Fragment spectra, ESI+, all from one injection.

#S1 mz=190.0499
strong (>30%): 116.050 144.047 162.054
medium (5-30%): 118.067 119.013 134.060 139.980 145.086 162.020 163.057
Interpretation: Ion formula probably C10H8NO3+. The call may need more than this one scan. Estimated probability 0.64. It comes off at 1.1 min.
Peak formulas, by exact mass: 116.050 = C8H6N+ loss of C2H2O3; 134.060 = C8H8NO+ loss of C2O2; 162.054 = C9H8NO2+ loss of CO
Chance of each structure for C10H7NO3 [M+H]+: Kynurenic acid, O=C(O)c1cc(=O)c2ccccc2[nH]1 7%; 8-hydroxy-2-quinolinecarboxylic acid, O=C(O)c1ccc2cccc(O)c2n1 3%; other 90%

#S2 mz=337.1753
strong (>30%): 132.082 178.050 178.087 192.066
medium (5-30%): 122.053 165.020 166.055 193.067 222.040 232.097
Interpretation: C17H25N2O5+; most likely C17H24N2O5 as [M+H]+. No structure assigned. Estimated probability 0.83. It comes off at 2.9 min.
Peak formulas, by exact mass: 132.082 = C9H10N+; 178.050 = C9H8NO3+; 178.087 = C10H12NO2+; 192.066 = C10H10NO3+; 222.040 = C10H8NO5+; 232.097 = C13H14NO3+
Chance of each structure for C17H24N2O5 [M+H]+: CC(C)CC(NC(=O)C(Cc1ccccc1)NCC(=O)O)C(=O)O 19%; other 81%

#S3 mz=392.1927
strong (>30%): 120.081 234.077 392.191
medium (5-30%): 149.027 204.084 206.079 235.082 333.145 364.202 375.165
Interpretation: C18H26N5O5+; most likely C18H25N5O5 as [M+H]+. No structure assigned. Estimated probability 0.83. It comes off at 2.4 min.
Peak formulas, by exact mass: 120.081 = C8H10N+; 206.079 = C9H10N4O2+•; 234.077 = C12H12NO4+; 333.145 = C17H21N2O5+ loss of CH5N3; 375.165 = C18H23N4O5+ loss of NH3; 392.191 = C18H26N5O5+ (precursor)
Chance of each structure for C18H25N5O5 [M+H]+: Estatin A, N=C(N)NCCCCNC(=O)C(Cc1ccccc1)NC(=O)C1OC1C(=O)O 44%; NCCCCN=C(N)NC(=O)C(Cc1ccccc1)NC(=O)C1OC1C(=O)O 12%; other 44%

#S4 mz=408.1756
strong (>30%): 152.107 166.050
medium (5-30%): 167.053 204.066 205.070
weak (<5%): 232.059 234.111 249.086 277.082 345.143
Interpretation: Ion formula probably C19H26N3O7+. Estimated probability 0.60. It comes off at 3.1 min.
Peak formulas, by exact mass: 152.107 = C9H14NO+; 166.050 = C8H8NO3+; 204.066 = C11H10NO3+; 249.086 = C12H13N2O4+; 345.143 = C18H21N2O5+ loss of CH5NO2

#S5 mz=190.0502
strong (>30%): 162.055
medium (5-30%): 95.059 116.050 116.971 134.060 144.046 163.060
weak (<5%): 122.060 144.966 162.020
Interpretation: Likely Kynurenic acid, O=C(O)c1cc(=O)c2ccccc2[nH]1 (C10H7NO3, [M+H]+). Likely class: Quinolines and derivatives. Estimated probability 0.79. It comes off at 1.1 min.
Peak formulas, by exact mass: 116.050 = C8H6N+ loss of C2H2O3; 134.060 = C8H8NO+ loss of C2O2; 162.055 = C9H8NO2+ loss of CO
Chance of each structure for C10H7NO3 [M+H]+: Kynurenic acid, O=C(O)c1cc(=O)c2ccccc2[nH]1 79%; 8-hydroxy-2-quinolinecarboxylic acid, O=C(O)c1ccc2cccc(O)c2n1 5%; other 16%

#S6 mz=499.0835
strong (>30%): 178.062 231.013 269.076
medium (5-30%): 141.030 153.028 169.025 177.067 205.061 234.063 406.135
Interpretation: Reads as calcium adduct ion (CaC16H24N2O12Na+). Estimated probability 0.50. It comes off at 3.1 min.

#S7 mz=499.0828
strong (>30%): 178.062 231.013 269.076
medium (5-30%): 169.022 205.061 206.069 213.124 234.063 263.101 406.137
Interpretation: Reads as calcium adduct ion (CaC16H24N2O12Na+). Estimated probability 0.50. It comes off at 3.0 min.

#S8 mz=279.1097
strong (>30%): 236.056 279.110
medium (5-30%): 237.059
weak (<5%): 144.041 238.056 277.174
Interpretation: C15H16N2NaO2+; most likely C15H16N2O2 as [M+Na]+. No structure assigned. Another ion of the same compound would help confirm this. Estimated probability 0.76. It comes off at 3.0 min.
Peak formulas, by exact mass: 236.056 = C12H9N2NaO2+•; 279.110 = C15H16N2NaO2+ (precursor)

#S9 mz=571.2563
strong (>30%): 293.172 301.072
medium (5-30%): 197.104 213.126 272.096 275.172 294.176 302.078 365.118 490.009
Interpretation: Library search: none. No confident formula. It comes off at 2.6 min.

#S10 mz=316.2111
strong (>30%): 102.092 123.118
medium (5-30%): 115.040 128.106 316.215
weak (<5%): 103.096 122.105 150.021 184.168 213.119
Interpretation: Ion formula C16H30NO5+; adduct and structure open. A better scan would help confirm this. Estimated probability 0.90. It comes off at 2.3 min.
Peak formulas, by exact mass: 102.092 = C5H12NO+; 316.215 = C16H30NO5+ (precursor)

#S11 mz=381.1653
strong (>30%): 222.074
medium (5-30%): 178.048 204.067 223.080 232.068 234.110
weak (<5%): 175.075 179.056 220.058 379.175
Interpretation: Ion formula probably C18H25N2O7+. A better scan would help confirm this. Estimated probability 0.81. It comes off at 3.2 min.
Peak formulas, by exact mass: 175.075 = C11H11O2+; 179.056 = C6H11O6+

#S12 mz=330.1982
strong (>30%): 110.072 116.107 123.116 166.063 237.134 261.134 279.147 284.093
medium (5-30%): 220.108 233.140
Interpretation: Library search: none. No confident formula. Small ions: 123.116 C9H15+, 116.107 C6H14NO+. It comes off at 2.8 min.

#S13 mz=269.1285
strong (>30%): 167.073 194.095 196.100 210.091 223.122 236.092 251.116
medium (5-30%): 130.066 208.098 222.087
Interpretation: Ion formula C16H17N2O2+; adduct and structure open. A better scan would help confirm this. It comes off at 2.6 min.

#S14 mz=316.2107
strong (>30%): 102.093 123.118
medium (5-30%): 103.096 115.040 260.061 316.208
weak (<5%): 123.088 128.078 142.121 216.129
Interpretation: Ion formula C16H30NO5+; adduct and structure open. A better scan would help confirm this. It comes off at 2.2 min.

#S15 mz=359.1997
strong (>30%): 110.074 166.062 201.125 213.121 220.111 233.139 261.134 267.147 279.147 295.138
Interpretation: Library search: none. No confident formula. It comes off at 2.9 min.

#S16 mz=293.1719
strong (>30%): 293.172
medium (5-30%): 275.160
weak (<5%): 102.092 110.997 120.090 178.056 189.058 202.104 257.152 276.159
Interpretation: Ion formula probably C15H26NaO4+. A better scan would help confirm this. It comes off at 2.8 min.

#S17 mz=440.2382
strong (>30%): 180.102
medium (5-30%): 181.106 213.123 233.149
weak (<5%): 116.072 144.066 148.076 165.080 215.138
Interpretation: C21H34N3O7+; most likely C21H33N3O7 as [M+H]+. No structure assigned. Estimated probability 0.87. It comes off at 2.8 min.
Peak formulas, by exact mass: 180.102 = C10H14NO2+; 213.123 = C10H17N2O3+; 233.149 = C10H21N2O4+

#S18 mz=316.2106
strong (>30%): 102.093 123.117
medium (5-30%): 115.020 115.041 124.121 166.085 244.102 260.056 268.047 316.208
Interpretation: Ion formula probably C16H30NO5+. A better scan would help confirm this. It comes off at 2.2 min.

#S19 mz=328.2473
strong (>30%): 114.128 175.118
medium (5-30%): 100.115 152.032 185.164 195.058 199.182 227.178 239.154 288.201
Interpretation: Ion formula probably C18H34NO4+. Estimated probability 0.61. It comes off at 3.3 min.
Peak formulas, by exact mass: 114.128 = C7H16N+; 227.178 = C17H23+

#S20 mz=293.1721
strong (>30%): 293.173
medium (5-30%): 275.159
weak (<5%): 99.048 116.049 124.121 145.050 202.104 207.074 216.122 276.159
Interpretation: Ion formula probably C15H26NaO4+. A better scan would help confirm this. It comes off at 2.8 min.

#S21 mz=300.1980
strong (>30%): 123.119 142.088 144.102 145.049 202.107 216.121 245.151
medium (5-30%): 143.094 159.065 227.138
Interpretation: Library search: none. No confident formula. Small ions: 144.102 C7H14NO2+. It comes off at 2.8 min.

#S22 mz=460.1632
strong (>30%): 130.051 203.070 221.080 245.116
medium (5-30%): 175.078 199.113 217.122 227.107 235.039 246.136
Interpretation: Ion formula probably C20H30NO9S+. Estimated probability 0.51. It comes off at 2.9 min.
Peak formulas, by exact mass: 175.078 = C8H15O2S+; 203.070 = C12H11O3+; 217.122 = C14H17O2+; 221.080 = C12H13O4+; 227.107 = C15H15O2+

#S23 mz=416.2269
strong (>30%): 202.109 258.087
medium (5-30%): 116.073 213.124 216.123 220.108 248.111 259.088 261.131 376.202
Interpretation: Ion formula C20H34NO8+; adduct and structure open. A better scan would help confirm this. Much of the strong signal is not assigned to this ion. It comes off at 2.9 min.

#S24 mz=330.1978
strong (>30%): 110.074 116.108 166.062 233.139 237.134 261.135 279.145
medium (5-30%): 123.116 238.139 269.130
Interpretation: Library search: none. No confident formula. Small ions: 123.116 C9H15+. It comes off at 2.7 min.

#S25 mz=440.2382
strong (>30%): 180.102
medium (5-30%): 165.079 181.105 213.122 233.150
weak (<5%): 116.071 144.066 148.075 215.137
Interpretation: C21H34N3O7+; most likely C21H33N3O7 as [M+H]+. No structure assigned. Estimated probability 0.87. It comes off at 2.8 min.
Peak formulas, by exact mass: 144.066 = C6H10NO3+; 180.102 = C10H14NO2+; 233.150 = C10H21N2O4+

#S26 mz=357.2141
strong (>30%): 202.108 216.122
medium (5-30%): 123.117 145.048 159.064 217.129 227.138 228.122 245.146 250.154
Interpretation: Reads as magnesium adduct ion (MgC17H34N2O2Cl+). Estimated probability 0.51. It comes off at 3.3 min.

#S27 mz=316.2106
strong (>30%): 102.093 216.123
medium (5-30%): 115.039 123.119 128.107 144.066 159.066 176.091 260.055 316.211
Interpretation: Ion formula probably C16H30NO5+. Estimated probability 0.84. It comes off at 1.4 min.
Peak formulas, by exact mass: 115.039 = C5H7O3+; 128.107 = C7H14NO+; 144.066 = C6H10NO3+; 216.123 = C10H18NO4+; 316.211 = C16H30NO5+ (precursor)
Chance of each structure for C16H29NO5 [M+H]+: COC(=O)CCC(=O)OCCN1C(C)(C)CC(O)CC1(C)C 16%; C=C(CC(=O)OC)OOCCN1C(C)(C)CC(O)CC1(C)C 7%; other 77%

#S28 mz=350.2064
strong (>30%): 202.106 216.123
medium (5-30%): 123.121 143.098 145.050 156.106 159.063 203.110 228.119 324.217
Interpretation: Ion formula probably C18H28N3O4+. A better scan would help confirm this. It comes off at 3.1 min.

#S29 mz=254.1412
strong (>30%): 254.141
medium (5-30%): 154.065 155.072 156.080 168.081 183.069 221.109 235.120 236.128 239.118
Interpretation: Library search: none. No confident formula. It comes off at 3.3 min.

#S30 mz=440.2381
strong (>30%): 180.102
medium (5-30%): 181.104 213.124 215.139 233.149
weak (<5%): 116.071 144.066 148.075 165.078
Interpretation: C21H34N3O7+; most likely C21H33N3O7 as [M+H]+. No structure assigned. Likely class: Carboxylic acids and derivatives. Estimated probability 0.87. It comes off at 2.8 min.
Peak formulas, by exact mass: 180.102 = C10H14NO2+; 213.124 = C10H17N2O3+; 215.139 = C10H19N2O3+; 233.149 = C10H21N2O4+

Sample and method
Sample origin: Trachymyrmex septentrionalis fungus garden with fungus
Acquired on: maXis
Strain: JKS1884
Material: fungus garden
Method: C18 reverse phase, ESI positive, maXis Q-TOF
Extract: dichloromethane-methanol 2:1
Dataset: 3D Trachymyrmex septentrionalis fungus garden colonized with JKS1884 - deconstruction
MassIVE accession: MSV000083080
